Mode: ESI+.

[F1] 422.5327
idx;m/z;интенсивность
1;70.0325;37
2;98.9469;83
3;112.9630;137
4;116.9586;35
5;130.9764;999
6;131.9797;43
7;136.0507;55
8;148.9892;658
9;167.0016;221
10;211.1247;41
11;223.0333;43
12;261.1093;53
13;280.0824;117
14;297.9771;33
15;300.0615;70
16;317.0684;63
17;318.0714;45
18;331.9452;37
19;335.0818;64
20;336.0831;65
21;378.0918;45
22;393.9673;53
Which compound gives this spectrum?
Reads as inorganic or metal-containing ion. RT = 1.6 min

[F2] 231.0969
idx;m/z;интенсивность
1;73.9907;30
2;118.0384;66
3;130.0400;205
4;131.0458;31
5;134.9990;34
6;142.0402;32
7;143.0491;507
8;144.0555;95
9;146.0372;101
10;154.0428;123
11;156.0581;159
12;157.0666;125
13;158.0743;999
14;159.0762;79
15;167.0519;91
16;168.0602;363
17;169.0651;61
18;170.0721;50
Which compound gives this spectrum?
By mass alone: 144.0555 C8H6N3+, 130.0400 C7H4N3+. No confident formula. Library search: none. RT = 1.7 min

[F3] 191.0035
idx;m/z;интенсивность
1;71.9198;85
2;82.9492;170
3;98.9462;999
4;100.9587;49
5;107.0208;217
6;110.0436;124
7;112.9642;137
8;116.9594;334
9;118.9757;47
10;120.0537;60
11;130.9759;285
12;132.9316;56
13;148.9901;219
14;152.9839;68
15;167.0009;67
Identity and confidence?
Reads as inorganic or metal-containing ion. RT = 1.7 min

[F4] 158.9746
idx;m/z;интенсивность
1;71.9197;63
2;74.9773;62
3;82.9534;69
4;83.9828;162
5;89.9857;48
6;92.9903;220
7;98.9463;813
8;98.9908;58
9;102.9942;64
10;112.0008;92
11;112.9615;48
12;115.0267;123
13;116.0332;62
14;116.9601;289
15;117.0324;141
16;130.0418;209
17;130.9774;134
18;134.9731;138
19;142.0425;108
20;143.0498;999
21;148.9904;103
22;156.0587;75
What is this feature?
Reads as inorganic or metal-containing ion. This scan alone may not settle the call. RT = 1.7 min

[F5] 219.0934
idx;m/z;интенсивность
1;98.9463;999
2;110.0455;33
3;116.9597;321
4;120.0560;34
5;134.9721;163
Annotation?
Reads as inorganic or metal-containing ion. RT = 1.8 min

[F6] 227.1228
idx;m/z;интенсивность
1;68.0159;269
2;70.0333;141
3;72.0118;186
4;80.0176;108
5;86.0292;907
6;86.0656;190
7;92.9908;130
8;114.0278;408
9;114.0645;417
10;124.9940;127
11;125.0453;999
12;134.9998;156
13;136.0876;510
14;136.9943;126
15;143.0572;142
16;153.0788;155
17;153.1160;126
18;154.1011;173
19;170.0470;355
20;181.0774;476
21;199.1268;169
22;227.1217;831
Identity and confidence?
Losses from the precursor: CO to 199.1268. No confident formula. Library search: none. RT = 2.0 min

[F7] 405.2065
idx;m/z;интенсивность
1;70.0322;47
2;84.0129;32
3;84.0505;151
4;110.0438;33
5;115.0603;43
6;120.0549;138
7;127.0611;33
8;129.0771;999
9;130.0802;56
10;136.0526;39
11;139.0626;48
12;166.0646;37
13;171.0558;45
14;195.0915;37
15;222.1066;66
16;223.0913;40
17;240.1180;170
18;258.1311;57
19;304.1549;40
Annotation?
Reads as magnesium adduct ion (MgC14H34N2O8Na+). RT = 2.2 min

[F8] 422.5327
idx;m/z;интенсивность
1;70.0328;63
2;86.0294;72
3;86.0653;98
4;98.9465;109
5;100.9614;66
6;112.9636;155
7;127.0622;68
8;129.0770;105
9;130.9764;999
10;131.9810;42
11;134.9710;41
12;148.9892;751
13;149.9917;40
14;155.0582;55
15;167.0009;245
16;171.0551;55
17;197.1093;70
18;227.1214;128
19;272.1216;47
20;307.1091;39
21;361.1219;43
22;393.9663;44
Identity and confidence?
Reads as inorganic or metal-containing ion. RT = 2.2 min

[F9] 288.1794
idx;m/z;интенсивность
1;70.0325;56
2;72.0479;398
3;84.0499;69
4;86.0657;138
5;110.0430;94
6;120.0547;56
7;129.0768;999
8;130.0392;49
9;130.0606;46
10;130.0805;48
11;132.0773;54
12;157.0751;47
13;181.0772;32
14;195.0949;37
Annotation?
Reads as magnesium adduct ion (MgC13H28O5+). RT = 2.3 min

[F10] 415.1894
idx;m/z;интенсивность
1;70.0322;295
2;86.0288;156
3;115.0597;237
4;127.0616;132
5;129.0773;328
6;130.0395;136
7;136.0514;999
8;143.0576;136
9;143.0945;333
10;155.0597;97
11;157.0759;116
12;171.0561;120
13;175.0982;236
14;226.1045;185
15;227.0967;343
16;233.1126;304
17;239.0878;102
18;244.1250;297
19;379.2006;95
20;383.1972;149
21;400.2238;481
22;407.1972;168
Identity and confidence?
By mass alone: 157.0759 C10H9N2+, 130.0395 C7H4N3+. No confident formula. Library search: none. RT = 2.4 min

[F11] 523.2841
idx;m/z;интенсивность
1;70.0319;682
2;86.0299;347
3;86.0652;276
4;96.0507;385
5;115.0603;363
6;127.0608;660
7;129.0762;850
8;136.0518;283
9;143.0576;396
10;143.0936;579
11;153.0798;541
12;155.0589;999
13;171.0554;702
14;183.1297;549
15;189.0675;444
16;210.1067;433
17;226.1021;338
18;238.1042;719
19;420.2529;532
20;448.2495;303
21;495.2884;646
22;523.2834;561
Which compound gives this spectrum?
Losses from the precursor: CO to 495.2884. No confident formula. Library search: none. RT = 2.4 min

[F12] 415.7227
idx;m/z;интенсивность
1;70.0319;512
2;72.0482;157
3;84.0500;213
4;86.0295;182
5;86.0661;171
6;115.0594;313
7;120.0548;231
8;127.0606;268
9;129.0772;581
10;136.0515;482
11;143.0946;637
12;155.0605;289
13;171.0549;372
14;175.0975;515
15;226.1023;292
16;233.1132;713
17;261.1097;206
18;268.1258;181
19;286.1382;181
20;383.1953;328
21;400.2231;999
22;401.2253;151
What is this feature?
No confident formula. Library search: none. RT = 2.4 min

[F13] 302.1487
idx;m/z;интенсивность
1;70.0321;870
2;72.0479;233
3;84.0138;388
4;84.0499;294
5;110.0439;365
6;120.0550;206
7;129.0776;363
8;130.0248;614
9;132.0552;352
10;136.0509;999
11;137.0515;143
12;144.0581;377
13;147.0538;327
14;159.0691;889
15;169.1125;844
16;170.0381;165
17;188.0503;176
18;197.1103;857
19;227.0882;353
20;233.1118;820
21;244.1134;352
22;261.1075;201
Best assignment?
By mass alone: 132.0552 C7H6N3+. No confident formula. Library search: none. RT = 2.4 min

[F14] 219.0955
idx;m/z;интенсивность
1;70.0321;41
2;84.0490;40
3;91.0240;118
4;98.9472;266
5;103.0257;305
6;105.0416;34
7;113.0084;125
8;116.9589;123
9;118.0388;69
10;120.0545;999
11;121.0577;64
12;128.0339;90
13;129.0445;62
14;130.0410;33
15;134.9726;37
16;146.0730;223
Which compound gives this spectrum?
By mass alone: 129.0445 C8H5N2+, 128.0339 C5H6NO3+. No confident formula. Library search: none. RT = 2.5 min

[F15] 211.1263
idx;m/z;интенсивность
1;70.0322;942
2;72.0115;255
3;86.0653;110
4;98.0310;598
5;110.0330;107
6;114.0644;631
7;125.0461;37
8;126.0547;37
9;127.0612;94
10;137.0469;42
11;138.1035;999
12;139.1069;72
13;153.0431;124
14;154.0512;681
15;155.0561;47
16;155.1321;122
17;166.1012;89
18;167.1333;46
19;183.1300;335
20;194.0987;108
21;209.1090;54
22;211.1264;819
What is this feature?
Losses from the precursor: NH3 to 194.0987, CO to 183.1300. No confident formula. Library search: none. RT = 2.7 min

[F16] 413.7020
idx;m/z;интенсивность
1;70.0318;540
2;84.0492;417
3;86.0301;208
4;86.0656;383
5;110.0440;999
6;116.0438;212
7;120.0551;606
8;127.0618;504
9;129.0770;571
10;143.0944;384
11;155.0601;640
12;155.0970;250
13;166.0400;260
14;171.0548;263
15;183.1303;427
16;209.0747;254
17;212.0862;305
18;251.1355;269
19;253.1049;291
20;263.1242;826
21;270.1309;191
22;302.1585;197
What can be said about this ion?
By mass alone: 120.0551 C6H6N3+. No confident formula. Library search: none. RT = 2.8 min

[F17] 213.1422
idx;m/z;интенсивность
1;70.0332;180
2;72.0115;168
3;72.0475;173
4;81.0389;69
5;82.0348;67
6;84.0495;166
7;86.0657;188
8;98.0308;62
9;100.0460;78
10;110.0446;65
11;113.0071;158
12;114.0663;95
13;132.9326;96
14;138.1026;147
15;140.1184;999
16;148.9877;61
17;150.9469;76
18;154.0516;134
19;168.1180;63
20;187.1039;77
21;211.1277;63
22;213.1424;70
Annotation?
No confident formula. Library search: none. RT = 3.0 min

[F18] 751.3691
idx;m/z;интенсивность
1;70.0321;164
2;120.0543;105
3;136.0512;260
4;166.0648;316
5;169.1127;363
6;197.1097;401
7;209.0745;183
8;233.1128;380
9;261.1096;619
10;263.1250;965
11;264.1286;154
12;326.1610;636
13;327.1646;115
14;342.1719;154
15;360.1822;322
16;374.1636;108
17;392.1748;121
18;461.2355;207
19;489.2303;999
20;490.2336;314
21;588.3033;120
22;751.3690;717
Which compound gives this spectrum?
Tentative composition C38H51N6O10+. This spectrum alone may not be enough to confirm it. RT = 3.1 min.
Peak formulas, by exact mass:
m/z 136.0512 C6H6N3O+
m/z 166.0648 C12H8N+
m/z 233.1128 C9H17N2O5+
m/z 261.1096 C11H13N6O2+
m/z 263.1250 C11H15N6O2+
m/z 326.1610 C17H20N5O2+
m/z 342.1719 C21H20N5+
m/z 360.1822 C21H22N5O+
m/z 392.1748 C26H22N3O+
m/z 461.2355 C18H33N6O8+
m/z 489.2303 C19H33N6O9+
m/z 588.3033 C29H42N5O8+
m/z 751.3690 precursor
Possible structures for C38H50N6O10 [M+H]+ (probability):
CC(C)C(NC(=O)C1CCCN1C(=O)C(N)Cc1ccc(O)cc1)C(=O)NC(CCC(=O)O)C(=O)N1CCCC1C(=O)NC(Cc1ccccc1)C(=O)O (49%)
other (51%)

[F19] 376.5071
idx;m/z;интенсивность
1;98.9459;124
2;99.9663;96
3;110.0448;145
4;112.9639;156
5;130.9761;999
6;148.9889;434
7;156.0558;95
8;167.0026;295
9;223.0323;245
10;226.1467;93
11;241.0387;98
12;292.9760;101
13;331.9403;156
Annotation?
Reads as inorganic or metal-containing ion. This scan alone may not settle the call. RT = 3.9 min

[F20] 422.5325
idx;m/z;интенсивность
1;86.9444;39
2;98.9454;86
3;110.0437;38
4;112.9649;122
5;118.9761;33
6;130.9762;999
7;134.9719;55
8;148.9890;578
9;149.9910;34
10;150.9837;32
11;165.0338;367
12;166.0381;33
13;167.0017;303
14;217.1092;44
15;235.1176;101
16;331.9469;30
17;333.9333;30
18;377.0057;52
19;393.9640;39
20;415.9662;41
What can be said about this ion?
Reads as inorganic or metal-containing ion. RT = 3.9 min

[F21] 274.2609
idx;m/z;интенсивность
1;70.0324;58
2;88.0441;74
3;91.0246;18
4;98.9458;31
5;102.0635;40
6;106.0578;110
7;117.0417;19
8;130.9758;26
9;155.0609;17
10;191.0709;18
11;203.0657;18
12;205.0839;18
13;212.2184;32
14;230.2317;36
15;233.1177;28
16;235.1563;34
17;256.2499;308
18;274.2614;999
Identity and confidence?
Losses from the precursor: H2O to 256.2499. No confident formula. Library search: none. RT = 4.3 min

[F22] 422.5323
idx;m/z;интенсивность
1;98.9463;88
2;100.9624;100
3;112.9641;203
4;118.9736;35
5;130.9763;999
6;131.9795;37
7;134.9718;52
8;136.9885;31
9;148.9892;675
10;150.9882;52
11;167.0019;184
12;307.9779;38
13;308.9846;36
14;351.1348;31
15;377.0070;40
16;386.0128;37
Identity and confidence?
Reads as inorganic or metal-containing ion. RT = 4.5 min

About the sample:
Organism listed for the study: Skin microbe isolates
MS platform: impact HD
Preparation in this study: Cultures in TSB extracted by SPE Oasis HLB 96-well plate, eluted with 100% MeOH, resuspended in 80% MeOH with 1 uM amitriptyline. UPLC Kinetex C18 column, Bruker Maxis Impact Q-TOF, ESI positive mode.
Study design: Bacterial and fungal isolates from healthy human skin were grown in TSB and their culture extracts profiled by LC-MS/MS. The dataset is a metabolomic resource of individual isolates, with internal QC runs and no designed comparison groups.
Sample metadata: medium: TSB; setting: human skin isolate; material: culture extract of skin isolate; extract: SPE HLB, 100% MeOH elution
Data set: Human Skin Microbiome Isolates
Tags: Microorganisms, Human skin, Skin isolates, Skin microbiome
